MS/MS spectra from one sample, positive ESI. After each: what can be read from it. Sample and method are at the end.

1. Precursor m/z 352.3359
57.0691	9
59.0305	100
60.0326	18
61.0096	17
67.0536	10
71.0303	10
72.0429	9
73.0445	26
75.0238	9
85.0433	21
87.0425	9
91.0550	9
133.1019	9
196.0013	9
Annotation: Low-mass fragments fit 87.0425 C4H7O2+, 72.0429 C3H6NO+, 67.0536 C5H7+, 57.0691 C4H9+. It comes off at 9.8 min.

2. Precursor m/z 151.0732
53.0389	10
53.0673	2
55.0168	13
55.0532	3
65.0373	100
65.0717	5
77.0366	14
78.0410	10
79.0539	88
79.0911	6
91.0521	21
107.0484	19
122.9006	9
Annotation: Likely formula C9H10O2 ([M+H]+, ion C9H11O2+). It comes off at 9.8 min.
Peak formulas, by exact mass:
53.0389 C4H5+ (loss of C5H6O2)
55.0168 C3H3O+ (loss of C6H8O)
65.0373 C5H5+ (loss of C4H6O2)
79.0539 C6H7+ (loss of C3H4O2)
107.0484 C7H7O+ (loss of C2H4O)
Chance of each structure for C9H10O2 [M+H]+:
3,4-Dimethylbenzoic acid, Cc1ccc(C(=O)O)cc1C: 0.12
other: 0.88

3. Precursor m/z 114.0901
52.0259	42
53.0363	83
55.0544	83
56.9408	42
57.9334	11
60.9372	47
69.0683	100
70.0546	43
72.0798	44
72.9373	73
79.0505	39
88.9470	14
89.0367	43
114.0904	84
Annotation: Likely formula C6H11NO ([M+H]+, ion C6H12NO+). Much of the strong signal is not assigned to this ion. It comes off at 9.8 min.

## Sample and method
Species: Brachypodium distachyon
Mass spectrometer: 6520 Quadrupole Time-of-Flight LC/MS
Run details: material: plant growth solution; strain: Bd21 and SBW25
Dataset: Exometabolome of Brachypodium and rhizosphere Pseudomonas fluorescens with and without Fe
